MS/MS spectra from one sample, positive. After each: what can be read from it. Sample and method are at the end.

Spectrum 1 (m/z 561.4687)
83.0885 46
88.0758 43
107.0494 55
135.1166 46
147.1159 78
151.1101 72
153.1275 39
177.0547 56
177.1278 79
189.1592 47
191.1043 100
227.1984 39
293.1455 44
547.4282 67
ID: Low-mass fragments fit 88.0758 C4H10NO+. Retention 17.6 min.

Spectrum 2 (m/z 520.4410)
105.0701 2
131.0863 3
133.0646 5 C9H9O+
133.1006 18 C10H13+
134.1038 2
147.1169 13
157.1008 2
175.1117 100 C12H15O+
176.1150 14
193.1224 19 C12H17O2+
194.1259 3
503.4078 14 C32H55O4+
504.4110 5
ID: C32H58NO4+; most likely C32H54O4 as [M+NH4]+. No structure assigned. Confidence 0.81. Retention 17.1 min.

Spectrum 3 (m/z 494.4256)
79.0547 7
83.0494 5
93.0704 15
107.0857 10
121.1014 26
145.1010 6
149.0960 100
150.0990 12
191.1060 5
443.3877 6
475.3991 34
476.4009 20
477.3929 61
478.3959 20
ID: Ranked ion formulas (unconfirmed): C30H56NO4+ (82% of fragment height). Low-mass fragments fit 93.0704 C7H9+. Retention 17.1 min.

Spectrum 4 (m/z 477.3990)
83.0867 6 C6H11+
107.0492 27 C7H7O+
149.0959 8 C10H13O+
149.1321 5
177.0538 21 C10H9O3+
177.1273 100 C12H17O+
178.0585 3
178.1299 14
195.0644 21 C10H11O4+
195.1380 4
196.0674 2
475.3806 5
477.3943 4 C30H53O4+ precursor
ID: Ion formula probably C30H53O4+. Confidence 0.61. Retention 17.4 min.

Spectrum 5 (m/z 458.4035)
81.0707 22 C6H9+
95.0861 28 C7H11+
109.1016 41 C8H13+
121.1015 35
123.1161 37
137.1327 21 C10H17+
149.1326 60
163.1477 36 C12H19+
169.1219 30 C10H17O2+
203.1795 40 C15H23+
217.1953 37 C16H25+
273.2577 77 C20H33+
421.4394 100
422.4435 49
ID: C30H52NO2+; most likely C30H48O2 as [M+NH4]+. No structure assigned. Class: Prenol lipids. Confidence 0.93. Retention 17.7 min.

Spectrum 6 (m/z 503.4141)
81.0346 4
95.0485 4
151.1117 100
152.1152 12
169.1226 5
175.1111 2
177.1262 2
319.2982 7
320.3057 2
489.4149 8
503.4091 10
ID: Ranked ion formulas (unconfirmed): C32H55O4+ (81% of fragment height). Retention 17.2 min.

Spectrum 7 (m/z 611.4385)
107.0496 10 C7H7O+
145.0287 8 C9H5O2+
177.0567 100 C10H9O3+
177.1280 15 C12H17O+
178.0582 10
178.1305 2
ID: Ion formula probably C40H60NaO3+. Another ion of the same compound would help confirm this. Confidence 0.65. Retention 17.0 min.

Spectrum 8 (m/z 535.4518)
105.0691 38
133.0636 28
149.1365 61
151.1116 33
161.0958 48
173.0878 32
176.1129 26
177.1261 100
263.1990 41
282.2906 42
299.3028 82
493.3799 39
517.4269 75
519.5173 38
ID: No annotation. Retention 17.2 min.

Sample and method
Species: Euphorbia hyssopifolia
Mass spectrometer: Maxis II q-TOF
Preparation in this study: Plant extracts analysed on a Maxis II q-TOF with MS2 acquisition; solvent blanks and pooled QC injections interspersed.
Material: stem
Study: Various plant parts
Keywords: Euphorbia, LC-MS
